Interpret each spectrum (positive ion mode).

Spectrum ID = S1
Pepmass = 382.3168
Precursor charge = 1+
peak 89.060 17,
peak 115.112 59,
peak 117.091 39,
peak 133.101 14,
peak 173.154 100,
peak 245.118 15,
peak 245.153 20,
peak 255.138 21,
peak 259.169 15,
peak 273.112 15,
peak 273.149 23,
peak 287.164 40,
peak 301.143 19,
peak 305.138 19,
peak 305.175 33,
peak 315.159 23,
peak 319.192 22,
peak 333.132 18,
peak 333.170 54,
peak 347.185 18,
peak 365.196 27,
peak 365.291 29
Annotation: Ion formula C19H44NO6+; adduct and structure open. This scan alone may not settle the call. Much of the strong signal is not assigned to this ion. Elutes at 9.7 min.

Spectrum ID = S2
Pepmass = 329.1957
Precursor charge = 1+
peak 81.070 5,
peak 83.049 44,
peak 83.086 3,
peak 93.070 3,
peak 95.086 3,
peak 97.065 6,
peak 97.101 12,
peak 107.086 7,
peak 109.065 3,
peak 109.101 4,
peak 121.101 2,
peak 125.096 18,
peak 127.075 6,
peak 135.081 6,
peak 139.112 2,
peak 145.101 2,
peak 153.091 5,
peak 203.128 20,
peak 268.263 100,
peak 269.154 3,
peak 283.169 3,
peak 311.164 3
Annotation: Low-mass fragments fit 135.081 C9H11O+, 127.075 C7H11O2+, 125.096 C8H13O+, 107.086 C8H11+, 97.101 C7H13+, 97.065 C6H9O+, 83.049 C5H7O+. No formula scored well. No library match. Elutes at 9.7 min.

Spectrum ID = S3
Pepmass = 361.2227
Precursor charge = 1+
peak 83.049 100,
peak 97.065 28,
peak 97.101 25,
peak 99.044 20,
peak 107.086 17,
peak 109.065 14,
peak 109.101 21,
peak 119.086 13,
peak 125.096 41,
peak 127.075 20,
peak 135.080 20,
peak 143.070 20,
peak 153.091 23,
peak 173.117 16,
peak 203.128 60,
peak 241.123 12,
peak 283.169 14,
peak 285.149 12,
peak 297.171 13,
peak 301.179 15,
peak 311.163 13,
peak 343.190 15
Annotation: Formula candidates: C18H33O7+ 0.52. Top candidate: [M+H]+ of C18H32O7. Assuming C18H33O7+: assigned ions: 297.171 C16H25O5+, 203.128 C10H19O4+, 173.117 C9H17O3+, 153.091 C9H13O2+, 143.070 C7H11O3+, 135.080 C9H11O+, 127.075 C7H11O2+, 125.096 C8H13O+, 119.086 C9H11+, 109.101 C8H13+, 109.065 C7H9O+, 107.086 C8H11+, 99.044 C5H7O2+, 97.101 C7H13+, 97.065 C6H9O+, 83.049 C5H7O+. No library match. Elutes at 9.7 min.

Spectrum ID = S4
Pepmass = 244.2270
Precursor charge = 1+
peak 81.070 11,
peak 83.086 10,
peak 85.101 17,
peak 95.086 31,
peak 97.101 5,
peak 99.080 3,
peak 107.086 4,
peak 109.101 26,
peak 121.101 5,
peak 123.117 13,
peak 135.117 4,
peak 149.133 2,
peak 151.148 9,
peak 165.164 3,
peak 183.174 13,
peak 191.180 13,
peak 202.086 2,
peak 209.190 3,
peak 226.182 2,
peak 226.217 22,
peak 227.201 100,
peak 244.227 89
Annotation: Likely N-lauroylethanolamine, CCCCCCCCCCCC(=O)NCCO or a close isomer (C14H29NO2, [M+H]+). Likely class: Organonitrogen compounds. Elutes at 9.8 min.
Annotated peaks: 244.227 C14H30NO2+ (precursor); 227.201 C14H27O2+ (loss of NH3); 226.217 C14H28NO+ (loss of H2O); 191.180 C14H23+ (loss of 2 H2O + NH3); 183.174 C12H23O+ (loss of C2H7NO); 151.148 C11H19+ (loss of C3H11NO2); 123.117 C9H15+; 121.101 C9H13+; 109.101 C8H13+; 97.101 C7H13+; 95.086 C7H11+; 85.101 C6H13+; 83.086 C6H11+; 81.070 C6H9+

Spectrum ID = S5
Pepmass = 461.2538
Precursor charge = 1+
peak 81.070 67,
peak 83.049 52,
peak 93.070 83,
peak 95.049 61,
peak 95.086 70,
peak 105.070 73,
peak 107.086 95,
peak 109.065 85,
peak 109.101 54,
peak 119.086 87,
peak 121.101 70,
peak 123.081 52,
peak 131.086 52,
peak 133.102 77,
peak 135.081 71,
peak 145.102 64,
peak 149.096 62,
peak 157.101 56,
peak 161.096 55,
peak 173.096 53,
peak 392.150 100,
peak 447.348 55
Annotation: Ion formula probably C26H37O7+. Elutes at 9.9 min.
Annotated peaks: 173.096 C12H13O+; 161.096 C11H13O+; 157.101 C12H13+; 149.096 C10H13O+; 145.102 C11H13+; 135.081 C9H11O+; 133.102 C10H13+; 131.086 C10H11+; 123.081 C8H11O+; 121.101 C9H13+; 119.086 C9H11+; 109.101 C8H13+; 109.065 C7H9O+; 107.086 C8H11+; 105.070 C8H9+; 95.086 C7H11+; 95.049 C6H7O+; 93.070 C7H9+; 83.049 C5H7O+; 81.070 C6H9+

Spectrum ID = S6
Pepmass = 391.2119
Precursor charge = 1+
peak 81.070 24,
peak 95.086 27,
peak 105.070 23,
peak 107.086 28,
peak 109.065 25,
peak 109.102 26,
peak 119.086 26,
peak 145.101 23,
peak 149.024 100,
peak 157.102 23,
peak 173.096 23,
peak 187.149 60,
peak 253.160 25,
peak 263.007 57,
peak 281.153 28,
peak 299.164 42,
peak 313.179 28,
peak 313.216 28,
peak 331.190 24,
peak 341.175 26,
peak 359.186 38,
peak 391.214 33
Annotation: Ion C22H31O6+, likely [M+H]+ of C22H30O6; structure open. Elutes at 10.0 min.
Annotated peaks: 391.214 C22H31O6+ (precursor); 359.186 C21H27O5+ (loss of CH4O); 341.175 C21H25O4+ (loss of CH6O2); 331.190 C20H27O4+ (loss of C2H4O2); 313.216 C21H29O2+ (loss of CH2O4); 313.179 C20H25O3+ (loss of C2H6O3); 299.164 C19H23O3+ (loss of C3H8O3); 281.153 C19H21O2+; 253.160 C18H21O+; 187.149 C14H19+; 173.096 C12H13O+; 157.102 C12H13+; 149.024 C8H5O3+; 145.101 C11H13+; 119.086 C9H11+; 109.102 C8H13+; 109.065 C7H9O+; 107.086 C8H11+; 105.070 C8H9+; 95.086 C7H11+; 81.070 C6H9+

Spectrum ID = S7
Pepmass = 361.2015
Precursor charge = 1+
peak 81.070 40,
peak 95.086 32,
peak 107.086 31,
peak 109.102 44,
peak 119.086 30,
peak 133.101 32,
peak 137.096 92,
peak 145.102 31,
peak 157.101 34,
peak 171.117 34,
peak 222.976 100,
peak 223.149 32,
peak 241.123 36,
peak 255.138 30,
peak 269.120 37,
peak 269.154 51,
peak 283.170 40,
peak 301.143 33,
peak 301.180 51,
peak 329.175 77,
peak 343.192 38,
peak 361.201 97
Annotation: Ion formula C21H29O5+; adduct and structure open. Elutes at 10.1 min.
Annotated peaks: 361.201 C21H29O5+ (precursor); 343.192 C21H27O4+ (loss of H2O); 329.175 C20H25O4+ (loss of CH4O); 301.180 C19H25O3+ (loss of C2H4O2); 301.143 C18H21O4+ (loss of C3H8O); 283.170 C19H23O2+ (loss of C2H6O3); 269.154 C18H21O2+ (loss of C3H8O3); 255.138 C17H19O2+; 241.123 C16H17O2+; 223.149 C17H19+; 171.117 C13H15+; 157.101 C12H13+; 145.102 C11H13+; 137.096 C9H13O+; 133.101 C10H13+; 119.086 C9H11+; 109.102 C8H13+; 107.086 C8H11+; 95.086 C7H11+; 81.070 C6H9+

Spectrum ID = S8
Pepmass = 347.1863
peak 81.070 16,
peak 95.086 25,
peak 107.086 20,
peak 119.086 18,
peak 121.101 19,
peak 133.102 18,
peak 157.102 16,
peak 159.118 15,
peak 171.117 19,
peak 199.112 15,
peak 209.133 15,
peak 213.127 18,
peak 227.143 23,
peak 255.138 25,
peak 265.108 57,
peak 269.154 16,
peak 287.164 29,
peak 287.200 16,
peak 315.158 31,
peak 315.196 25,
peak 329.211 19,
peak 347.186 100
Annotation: Ion formula probably C20H27O5+. Elutes at 10.2 min.
Annotated peaks: 347.186 C20H27O5+ (precursor); 287.164 C18H23O3+ (loss of C2H4O2); 269.154 C18H21O2+ (loss of C2H6O3); 265.108 C14H17O5+ (loss of C6H10); 255.138 C17H19O2+ (loss of C3H8O3); 227.143 C16H19O+; 213.127 C15H17O+; 209.133 C16H17+; 199.112 C14H15O+; 171.117 C13H15+; 159.118 C12H15+; 157.102 C12H13+; 133.102 C10H13+; 121.101 C9H13+; 119.086 C9H11+; 107.086 C8H11+; 95.086 C7H11+; 81.070 C6H9+

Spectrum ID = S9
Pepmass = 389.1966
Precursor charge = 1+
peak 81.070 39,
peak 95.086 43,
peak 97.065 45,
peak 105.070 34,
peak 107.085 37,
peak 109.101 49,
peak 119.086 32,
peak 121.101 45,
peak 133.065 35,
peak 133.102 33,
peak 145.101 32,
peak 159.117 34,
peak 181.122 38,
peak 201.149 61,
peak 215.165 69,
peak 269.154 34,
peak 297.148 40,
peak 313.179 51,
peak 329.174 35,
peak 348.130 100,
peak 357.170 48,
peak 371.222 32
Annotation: Mass differences fit CH4O to 357.170. Low-mass fragments fit 159.117 C12H15+, 145.101 C11H13+, 133.102 C10H13+, 121.101 C9H13+, 119.086 C9H11+, 109.101 C8H13+, 107.085 C8H11+, 105.070 C8H9+, 97.065 C6H9O+, 95.086 C7H11+, 81.070 C6H9+. No formula scored well. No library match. Elutes at 10.2 min.

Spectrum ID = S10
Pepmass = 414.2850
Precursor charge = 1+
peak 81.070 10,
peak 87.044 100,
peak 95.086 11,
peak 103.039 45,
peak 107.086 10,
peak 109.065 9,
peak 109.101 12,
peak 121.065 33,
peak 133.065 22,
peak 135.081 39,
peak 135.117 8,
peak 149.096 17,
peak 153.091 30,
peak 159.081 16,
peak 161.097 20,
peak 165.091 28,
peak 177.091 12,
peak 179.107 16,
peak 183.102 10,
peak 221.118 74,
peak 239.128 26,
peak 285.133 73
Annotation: Ion C22H40NO6+, likely [M+NH4]+ of C22H36O6; structure open. Elutes at 10.4 min.
Annotated peaks: 285.133 C14H21O6+; 239.128 C13H19O4+; 221.118 C13H17O3+; 183.102 C10H15O3+; 179.107 C11H15O2+; 177.091 C11H13O2+; 165.091 C10H13O2+; 161.097 C11H13O+; 159.081 C11H11O+; 153.091 C9H13O2+; 149.096 C10H13O+; 135.117 C10H15+; 135.081 C9H11O+; 133.065 C9H9O+; 121.065 C8H9O+; 109.101 C8H13+; 109.065 C7H9O+; 107.086 C8H11+; 103.039 C4H7O3+; 95.086 C7H11+; 87.044 C4H7O2+; 81.070 C6H9+
Structure candidates for C22H36O6 [M+NH4]+, most likely first: CC(C)(C)CC(C)(C)c1ccc(OCCOCCOCCOCC(=O)O)cc1 (in silico) 11%; 2-[2-[2-[2-(4-octylphenoxy)ethoxy]ethoxy]ethoxy]acetic acid, CCCCCCCCc1ccc(OCCOCCOCCOCC(=O)O)cc1 8%; CCCCCC(C)(C)c1ccc(OCCOCCOCCOCC(=O)O)cc1 5%; other 76%

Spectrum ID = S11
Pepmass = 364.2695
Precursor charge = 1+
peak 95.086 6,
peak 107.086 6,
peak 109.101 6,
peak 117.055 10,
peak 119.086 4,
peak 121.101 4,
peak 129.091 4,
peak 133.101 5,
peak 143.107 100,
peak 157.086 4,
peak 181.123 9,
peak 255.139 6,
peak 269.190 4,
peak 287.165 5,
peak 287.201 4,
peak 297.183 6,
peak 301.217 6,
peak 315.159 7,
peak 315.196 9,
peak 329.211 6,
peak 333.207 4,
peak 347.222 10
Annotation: Ion C18H38NO6+, likely [M+NH4]+ of C18H34O6; structure open. Elutes at 10.5 min.
Annotated peaks: 181.123 C11H17O2+; 157.086 C8H13O3+; 143.107 C8H15O2+; 133.101 C10H13+; 121.101 C9H13+; 119.086 C9H11+; 117.055 C5H9O3+; 109.101 C8H13+; 107.086 C8H11+; 95.086 C7H11+

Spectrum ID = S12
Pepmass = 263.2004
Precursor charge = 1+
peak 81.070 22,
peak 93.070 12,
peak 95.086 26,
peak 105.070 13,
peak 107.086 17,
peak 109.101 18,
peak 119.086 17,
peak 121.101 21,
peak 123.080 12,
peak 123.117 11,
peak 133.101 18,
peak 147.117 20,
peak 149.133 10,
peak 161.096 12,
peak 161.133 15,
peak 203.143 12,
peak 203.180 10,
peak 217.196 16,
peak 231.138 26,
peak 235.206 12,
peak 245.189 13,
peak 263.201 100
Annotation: Ion formula C17H27O2+; adduct and structure open. Elutes at 10.6 min.
Annotated peaks: 263.201 C17H27O2+ (precursor); 235.206 C16H27O+ (loss of CO); 217.196 C16H25+ (loss of CH2O2); 203.180 C15H23+ (loss of C2H4O2); 203.143 C14H19O+ (loss of C3H8O); 161.133 C12H17+; 161.096 C11H13O+; 149.133 C11H17+; 147.117 C11H15+; 133.101 C10H13+; 123.117 C9H15+; 123.080 C8H11O+; 121.101 C9H13+; 119.086 C9H11+; 109.101 C8H13+; 107.086 C8H11+; 105.070 C8H9+; 95.086 C7H11+; 93.070 C7H9+; 81.070 C6H9+

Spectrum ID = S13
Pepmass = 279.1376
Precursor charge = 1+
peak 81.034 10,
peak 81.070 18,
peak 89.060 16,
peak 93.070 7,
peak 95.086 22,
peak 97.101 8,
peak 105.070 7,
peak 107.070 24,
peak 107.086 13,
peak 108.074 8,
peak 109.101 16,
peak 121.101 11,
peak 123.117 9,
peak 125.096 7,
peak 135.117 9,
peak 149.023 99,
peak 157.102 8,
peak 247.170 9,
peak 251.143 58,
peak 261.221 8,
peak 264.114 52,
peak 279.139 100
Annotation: Ion formula probably C19H19O2+. Elutes at 10.6 min.
Annotated peaks: 279.139 C19H19O2+ (precursor); 264.114 C18H16O2+•; 251.143 C18H19O+ (loss of CO); 157.102 C12H13+; 125.096 C8H13O+; 121.101 C9H13+; 109.101 C8H13+; 107.086 C8H11+; 105.070 C8H9+; 97.101 C7H13+; 95.086 C7H11+; 93.070 C7H9+; 81.070 C6H9+; 81.034 C5H5O+

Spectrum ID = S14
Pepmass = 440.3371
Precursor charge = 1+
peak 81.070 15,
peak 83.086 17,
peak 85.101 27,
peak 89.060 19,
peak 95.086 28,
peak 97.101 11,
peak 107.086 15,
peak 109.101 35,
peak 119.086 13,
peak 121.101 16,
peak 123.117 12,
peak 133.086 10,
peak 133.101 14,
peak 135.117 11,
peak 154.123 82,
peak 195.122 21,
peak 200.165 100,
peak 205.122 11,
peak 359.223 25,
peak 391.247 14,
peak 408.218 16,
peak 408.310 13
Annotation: Ion formula probably C25H46NO5+. Elutes at 10.8 min.
Annotated peaks: 408.310 C24H42NO4+ (loss of CH4O); 205.122 C13H17O2+; 200.165 C11H22NO2+; 195.122 C8H19O5+; 154.123 C9H16NO+; 135.117 C10H15+; 133.101 C10H13+; 123.117 C9H15+; 121.101 C9H13+; 119.086 C9H11+; 109.101 C8H13+; 107.086 C8H11+; 97.101 C7H13+; 95.086 C7H11+; 85.101 C6H13+; 83.086 C6H11+; 81.070 C6H9+

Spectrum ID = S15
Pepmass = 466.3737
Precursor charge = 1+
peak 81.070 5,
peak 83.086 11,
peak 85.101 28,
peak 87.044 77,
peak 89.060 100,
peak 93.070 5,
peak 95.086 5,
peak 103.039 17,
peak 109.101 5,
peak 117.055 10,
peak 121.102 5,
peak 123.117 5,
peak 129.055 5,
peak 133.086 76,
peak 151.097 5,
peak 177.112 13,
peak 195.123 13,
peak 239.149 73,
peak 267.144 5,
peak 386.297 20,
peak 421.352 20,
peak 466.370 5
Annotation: Ion C24H52NO7+, likely [M+NH4]+ of C24H48O7; structure open. This scan alone may not settle the call. Elutes at 11.2 min.
Annotated peaks: 466.370 C24H52NO7+ (precursor); 421.352 C23H49O6+ (loss of CH3NO); 267.144 C11H23O7+; 239.149 C10H23O6+; 195.123 C8H19O5+; 151.097 C6H15O4+; 129.055 C6H9O3+; 123.117 C9H15+; 121.102 C9H13+; 117.055 C5H9O3+; 109.101 C8H13+; 103.039 C4H7O3+; 95.086 C7H11+; 93.070 C7H9+; 87.044 C4H7O2+; 85.101 C6H13+; 83.086 C6H11+; 81.070 C6H9+
Structure candidates for C24H48O7 [M+NH4]+, most likely first: CCCCCCCCCCCCCOCCOCCOCCOCCOCC(=O)OC 24%; other 76%

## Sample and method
Source given for the study: environmental samples
Acquired on: Q-Exactive
Study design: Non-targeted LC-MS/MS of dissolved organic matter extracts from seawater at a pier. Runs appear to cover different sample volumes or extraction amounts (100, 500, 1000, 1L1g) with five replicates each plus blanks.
Preparation in this study: Dissolved organic matter extracts analysed by untargeted LC-MS/MS on a Q-Exactive instrument.
This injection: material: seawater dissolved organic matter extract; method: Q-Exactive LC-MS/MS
Study: DOM Scripps Pier - 02162016
Tags: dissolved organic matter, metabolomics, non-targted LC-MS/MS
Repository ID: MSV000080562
